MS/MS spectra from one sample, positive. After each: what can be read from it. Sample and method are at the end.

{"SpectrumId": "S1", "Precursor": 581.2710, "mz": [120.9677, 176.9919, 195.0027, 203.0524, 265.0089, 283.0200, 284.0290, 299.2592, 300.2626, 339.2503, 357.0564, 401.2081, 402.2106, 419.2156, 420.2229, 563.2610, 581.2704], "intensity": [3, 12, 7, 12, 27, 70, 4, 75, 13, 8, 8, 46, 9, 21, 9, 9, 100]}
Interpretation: Likely the lipid LPI 15:0 (C24H47O12P, [M+Na]+). Estimated probability 0.74. Retention time: 6.5 min.
Assigned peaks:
- 120.9677 C2H2O4P+
- 176.9919 C3H7NaO5P+
- 195.0027 C3H9NaO6P+
- 203.0524 C6H12NaO6+
- 265.0089 C6H11NaO8P+
- 299.2592 C18H35O3+
- 339.2503 C18H36NaO4+
- 401.2081 C18H35NaO6P+ (loss of C6H12O6)
- 419.2156 C18H37NaO7P+ (loss of C6H10O5)
- 563.2610 C24H45NaO11P+ (loss of H2O)
- 581.2704 precursor

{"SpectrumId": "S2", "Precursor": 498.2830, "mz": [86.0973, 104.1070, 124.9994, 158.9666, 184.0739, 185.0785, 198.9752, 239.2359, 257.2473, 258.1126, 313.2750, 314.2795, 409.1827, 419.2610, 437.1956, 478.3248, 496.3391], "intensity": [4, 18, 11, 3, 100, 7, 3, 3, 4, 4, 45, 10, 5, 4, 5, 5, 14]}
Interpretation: Tentatively the lipid LPS 16:0 (C22H44NO9P, [M+H]+). Estimated probability 0.63. Retention time: 6.6 min.
Assigned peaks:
- 104.1070 C5H14NO+
- 124.9994 C2H6O4P+
- 184.0739 C5H15NO4P+
- 258.1126 C15H16NO3+
- 313.2750 C19H37O3+ (loss of C3H8NO6P)

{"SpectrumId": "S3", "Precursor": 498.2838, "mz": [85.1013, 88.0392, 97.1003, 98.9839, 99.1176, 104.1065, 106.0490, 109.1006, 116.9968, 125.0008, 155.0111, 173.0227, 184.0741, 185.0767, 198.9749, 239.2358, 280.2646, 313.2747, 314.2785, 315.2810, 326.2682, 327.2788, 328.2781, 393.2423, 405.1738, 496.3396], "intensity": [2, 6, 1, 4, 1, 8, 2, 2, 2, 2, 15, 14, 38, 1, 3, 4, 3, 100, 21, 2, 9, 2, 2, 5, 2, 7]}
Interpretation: Likely the lipid LPS 16:0 (C22H44NO9P, [M+H]+). Estimated probability 0.74. Retention time: 6.7 min.
Assigned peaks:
- 88.0392 C3H6NO2+
- 98.9839 H4O4P+
- 104.1065 C5H14NO+
- 155.0111 C3H8O5P+
- 184.0741 C5H15NO4P+
- 313.2747 C19H37O3+ (loss of C3H8NO6P)
- 326.2682 C19H36NO3+ (loss of C3H9O6P)

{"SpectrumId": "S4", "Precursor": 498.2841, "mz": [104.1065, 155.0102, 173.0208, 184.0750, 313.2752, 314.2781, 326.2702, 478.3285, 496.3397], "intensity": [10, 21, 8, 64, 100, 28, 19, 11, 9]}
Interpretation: Tentatively the lipid LPS 16:0 (C22H44NO9P, [M+H]+). Estimated probability 0.68. Retention time: 6.8 min.
Assigned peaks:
- 104.1065 C5H14NO+
- 155.0102 C3H8O5P+
- 173.0208 C3H10O6P+
- 184.0750 C12H10NO+
- 313.2752 C19H37O3+ (loss of C3H8NO6P)
- 326.2702 C19H36NO3+ (loss of C3H9O6P)

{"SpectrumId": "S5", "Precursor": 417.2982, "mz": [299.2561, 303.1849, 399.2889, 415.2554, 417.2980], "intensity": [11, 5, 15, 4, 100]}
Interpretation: Best ion formula, uncertain: C24H42NaO4+. A better scan would help confirm this. Estimated probability 0.86. Retention time: 7.0 min.
Assigned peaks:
- 299.2561 C18H35O3+ (loss of C6H7NaO)
- 399.2889 C24H40NaO3+ (loss of H2O)
- 417.2980 precursor

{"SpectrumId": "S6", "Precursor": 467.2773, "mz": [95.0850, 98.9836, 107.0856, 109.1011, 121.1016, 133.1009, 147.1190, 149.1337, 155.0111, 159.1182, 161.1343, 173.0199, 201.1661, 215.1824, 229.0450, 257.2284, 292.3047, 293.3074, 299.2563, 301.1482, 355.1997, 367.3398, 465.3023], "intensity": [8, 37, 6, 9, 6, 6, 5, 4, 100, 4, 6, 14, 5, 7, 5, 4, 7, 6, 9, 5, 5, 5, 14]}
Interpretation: C22H44O8P+; most likely C22H43O8P as [M+H]+. No structure assigned. Likely class: Glycerophospholipids. Estimated probability 0.87. Retention time: 7.1 min.
Assigned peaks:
- 95.0850 C7H11+
- 98.9836 H4O4P+
- 107.0856 C8H11+
- 109.1011 C8H13+
- 121.1016 C9H13+
- 133.1009 C10H13+
- 155.0111 C3H8O5P+
- 173.0199 C3H10O6P+
- 299.2563 C18H35O3+ (loss of C4H9O5P)

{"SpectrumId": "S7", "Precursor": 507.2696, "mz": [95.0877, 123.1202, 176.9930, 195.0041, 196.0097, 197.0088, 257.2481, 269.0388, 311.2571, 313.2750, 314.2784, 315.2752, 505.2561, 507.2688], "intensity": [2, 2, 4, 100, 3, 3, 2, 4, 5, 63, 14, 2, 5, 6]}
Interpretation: Likely the lipid LPG 16:0 (C22H45O9P, [M+Na]+). Estimated probability 0.85. Retention time: 7.3 min.
Assigned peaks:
- 176.9930 C3H7NaO5P+
- 313.2750 C19H37O3+ (loss of C3H8NaO6P)
- 507.2688 precursor

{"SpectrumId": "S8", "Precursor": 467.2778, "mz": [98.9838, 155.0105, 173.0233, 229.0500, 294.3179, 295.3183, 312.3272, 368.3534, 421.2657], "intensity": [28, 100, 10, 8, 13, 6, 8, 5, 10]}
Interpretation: Composition C22H44O8P+; not identified further. A better scan would help confirm this. Estimated probability 0.90. Retention time: 7.4 min.
Assigned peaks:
- 98.9838 H4O4P+
- 155.0105 C3H8O5P+

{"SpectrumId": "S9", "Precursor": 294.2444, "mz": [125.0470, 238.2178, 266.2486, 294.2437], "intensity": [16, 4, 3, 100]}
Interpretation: Best ion formula, uncertain: C18H32NO2+. Estimated probability 0.86. Retention time: 7.7 min.
Assigned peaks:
- 125.0470 C6H7NO2+•
- 266.2486 C17H32NO+ (loss of CO)
- 294.2437 precursor

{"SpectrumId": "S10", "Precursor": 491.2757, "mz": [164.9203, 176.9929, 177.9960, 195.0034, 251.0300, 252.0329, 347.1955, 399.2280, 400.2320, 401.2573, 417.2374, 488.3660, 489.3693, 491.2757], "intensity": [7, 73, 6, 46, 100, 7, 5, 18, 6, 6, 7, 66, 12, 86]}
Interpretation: Tentatively the lipid LPG O-16:1 (C22H45O8P, [M+Na]+). Estimated probability 0.68. Retention time: 7.7 min.
Assigned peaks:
- 176.9929 C3H7NaO5P+
- 195.0034 C3H9NaO6P+
- 347.1955 C15H33NaO5P+ (loss of C7H12O3)
- 491.2757 precursor

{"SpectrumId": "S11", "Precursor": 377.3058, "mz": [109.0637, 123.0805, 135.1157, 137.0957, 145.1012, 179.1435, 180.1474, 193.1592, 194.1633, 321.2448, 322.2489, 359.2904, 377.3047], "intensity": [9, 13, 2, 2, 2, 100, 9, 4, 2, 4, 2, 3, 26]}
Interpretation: C24H41O3+; most likely C24H40O3 as [M+H]+. No structure assigned. Estimated probability 0.83. Retention time: 7.9 min.
Chance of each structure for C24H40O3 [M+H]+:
- CCCCCc1oc(C=CCCCCCCCCCCC(=O)O)c(C)c1C (in silico) 14%
- none of these 86%
Assigned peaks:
- 109.0637 C7H9O+
- 123.0805 C8H11O+
- 179.1435 C12H19O+ (loss of C12H22O2)
- 193.1592 C13H21O+ (loss of C11H20O2)
- 377.3047 precursor

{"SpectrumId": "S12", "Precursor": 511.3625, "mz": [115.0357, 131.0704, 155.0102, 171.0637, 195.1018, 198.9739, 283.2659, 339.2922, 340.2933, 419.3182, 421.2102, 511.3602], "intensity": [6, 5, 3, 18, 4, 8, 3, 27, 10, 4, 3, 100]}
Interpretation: Best ion formula, uncertain: C27H52NaO7+. Retention time: 8.1 min.

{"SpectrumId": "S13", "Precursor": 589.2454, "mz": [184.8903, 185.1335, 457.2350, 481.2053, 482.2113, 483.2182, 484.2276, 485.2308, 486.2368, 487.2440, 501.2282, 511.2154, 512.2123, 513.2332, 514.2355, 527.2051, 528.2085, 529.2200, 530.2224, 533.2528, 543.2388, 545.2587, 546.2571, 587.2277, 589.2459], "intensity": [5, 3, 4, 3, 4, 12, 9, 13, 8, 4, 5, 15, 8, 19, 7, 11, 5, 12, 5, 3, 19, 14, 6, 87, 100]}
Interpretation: Best ion formula, uncertain: C35H33N4O5+. Retention time: 8.7 min.

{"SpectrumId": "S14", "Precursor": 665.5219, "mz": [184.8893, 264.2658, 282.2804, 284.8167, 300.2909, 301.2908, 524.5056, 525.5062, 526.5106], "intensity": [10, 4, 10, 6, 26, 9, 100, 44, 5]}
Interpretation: C35H74N2O7P+; most likely C35H73N2O7P as [M+H]+. No structure assigned. A better scan would help confirm this. Estimated probability 0.91. Retention time: 9.0 min.
Assigned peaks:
- 282.2804 C18H36NO+
- 300.2909 C18H38NO2+
- 524.5056 C33H66NO3+ (loss of C2H8NO4P)

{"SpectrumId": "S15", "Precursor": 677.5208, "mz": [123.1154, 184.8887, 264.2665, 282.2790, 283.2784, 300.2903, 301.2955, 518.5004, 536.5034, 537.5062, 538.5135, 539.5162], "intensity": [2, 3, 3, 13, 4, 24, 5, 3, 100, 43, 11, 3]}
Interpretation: Tentatively the lipid PE-Cer 34:1;O3 (C36H73N2O7P, [M+H]+). Estimated probability 0.58. Retention time: 9.0 min.
Assigned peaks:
- 282.2790 C18H36NO+
- 300.2903 C18H38NO2+
- 536.5034 C34H66NO3+ (loss of C2H8NO4P)

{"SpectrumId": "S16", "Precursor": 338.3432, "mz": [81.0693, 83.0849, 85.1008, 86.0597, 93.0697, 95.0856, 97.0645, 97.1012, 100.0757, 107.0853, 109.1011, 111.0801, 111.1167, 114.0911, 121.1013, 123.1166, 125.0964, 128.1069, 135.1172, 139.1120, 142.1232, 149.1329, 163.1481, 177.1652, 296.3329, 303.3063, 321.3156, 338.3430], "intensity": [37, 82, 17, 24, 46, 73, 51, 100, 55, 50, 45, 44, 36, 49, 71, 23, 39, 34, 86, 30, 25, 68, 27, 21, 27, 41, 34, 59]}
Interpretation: C22H44NO+; most likely C22H43NO as [M+H]+. No structure assigned. Estimated probability 0.97. Retention time: 9.5 min.
Assigned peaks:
- 81.0693 C6H9+
- 83.0849 C6H11+
- 85.1008 C6H13+
- 86.0597 C4H8NO+
- 93.0697 C7H9+
- 95.0856 C7H11+
- 97.0645 C6H9O+
- 97.1012 C7H13+
- 100.0757 C5H10NO+
- 107.0853 C8H11+
- 109.1011 C8H13+
- 111.0801 C7H11O+
- 111.1167 C8H15+
- 114.0911 C6H12NO+
- 121.1013 C9H13+
- 123.1166 C9H15+
- 125.0964 C8H13O+
- 128.1069 C7H14NO+
- 135.1172 C10H15+
- 139.1120 C9H15O+ (loss of C13H29N)
- 142.1232 C8H16NO+ (loss of C14H28)
- 149.1329 C11H17+ (loss of C11H27NO)
- 163.1481 C12H19+ (loss of C10H25NO)
- 321.3156 C22H41O+ (loss of NH3)
- 338.3430 precursor

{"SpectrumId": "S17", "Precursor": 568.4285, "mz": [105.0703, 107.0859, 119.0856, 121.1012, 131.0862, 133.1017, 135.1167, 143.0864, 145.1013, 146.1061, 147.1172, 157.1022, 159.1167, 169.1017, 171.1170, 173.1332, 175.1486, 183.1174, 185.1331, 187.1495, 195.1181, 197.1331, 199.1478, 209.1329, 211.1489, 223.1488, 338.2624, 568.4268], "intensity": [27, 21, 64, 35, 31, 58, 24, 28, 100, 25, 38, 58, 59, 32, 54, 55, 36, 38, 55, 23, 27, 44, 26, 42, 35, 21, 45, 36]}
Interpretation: Small ions: 173.1332 C13H17+, 171.1170 C13H15+, 169.1017 C13H13+, 159.1167 C12H15+, 147.1172 C11H15+, 145.1013 C11H13+, 135.1167 C10H15+, 133.1017 C10H13+, 131.0862 C10H11+, 121.1012 C9H13+, 119.0856 C9H11+, 107.0859 C8H11+, 105.0703 C8H9+. Formula candidates: C36H59NO2P+, score 0.08. Retention time: 9.5 min.

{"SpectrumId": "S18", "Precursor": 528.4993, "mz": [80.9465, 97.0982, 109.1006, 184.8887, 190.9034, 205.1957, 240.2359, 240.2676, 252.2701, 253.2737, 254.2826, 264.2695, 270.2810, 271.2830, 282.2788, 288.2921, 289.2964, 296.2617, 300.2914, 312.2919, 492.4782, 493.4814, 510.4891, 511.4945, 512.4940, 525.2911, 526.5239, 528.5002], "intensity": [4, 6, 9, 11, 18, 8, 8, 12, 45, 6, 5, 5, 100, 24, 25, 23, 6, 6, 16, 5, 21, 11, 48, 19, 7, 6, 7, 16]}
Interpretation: Best ion formula, uncertain: C32H66NO4+. A better scan would help confirm this. Retention time: 9.7 min.

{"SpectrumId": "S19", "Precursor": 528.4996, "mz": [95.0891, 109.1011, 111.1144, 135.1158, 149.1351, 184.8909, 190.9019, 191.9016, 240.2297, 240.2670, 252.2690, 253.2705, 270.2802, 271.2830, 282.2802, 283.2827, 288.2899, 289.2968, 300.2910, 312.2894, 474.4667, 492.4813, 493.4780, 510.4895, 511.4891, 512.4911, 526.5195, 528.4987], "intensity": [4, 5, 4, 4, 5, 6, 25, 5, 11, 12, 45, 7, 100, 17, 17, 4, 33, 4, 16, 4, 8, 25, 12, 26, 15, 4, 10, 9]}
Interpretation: Tentatively the lipid Cer 32:0;O3 (C32H65NO4, [M+H]+). Estimated probability 0.59. Retention time: 9.8 min.
Assigned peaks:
- 109.1011 C8H13+
- 240.2670 C16H34N+
- 252.2690 C17H34N+
- 270.2802 C17H36NO+
- 282.2802 C18H36NO+
- 288.2899 C17H38NO2+
- 300.2910 C18H38NO2+
- 312.2894 C19H38NO2+
- 474.4667 C32H60NO+ (loss of 3 H2O)
- 510.4895 C32H64NO3+ (loss of H2O)
- 528.4987 precursor

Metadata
Organism or sample type: Kyphosus vaigiensis
Mass spectrometer: maXis
Preparation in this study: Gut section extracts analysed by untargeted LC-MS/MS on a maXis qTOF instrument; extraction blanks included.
Setting: farmed
Treatment: Gracilaria diet
Material: hindgut
Data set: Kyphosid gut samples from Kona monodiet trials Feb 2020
Keywords: fish, seaweed, digestion, metabolomics
Repository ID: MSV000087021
